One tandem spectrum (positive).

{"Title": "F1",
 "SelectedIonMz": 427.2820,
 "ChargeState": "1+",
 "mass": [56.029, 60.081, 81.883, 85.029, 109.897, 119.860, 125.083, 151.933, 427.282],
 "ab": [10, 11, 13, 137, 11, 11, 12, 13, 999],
 "ion": ["", "", "", "C4H5O2+", "", "", "", "", "C25H40NaO4+ (precursor)"]}
Ion formula probably C25H40NaO4+. A better scan would help confirm this. It comes off at 7.5 min.

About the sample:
Organism: Mus musculus
Acquired on: Q Exactive
Preparation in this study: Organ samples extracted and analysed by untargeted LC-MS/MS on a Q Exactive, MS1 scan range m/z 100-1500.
This injection: material: lung; sex: female
Project: ABX 3D Mouse Plates 22-28
Keywords: 3DMouse
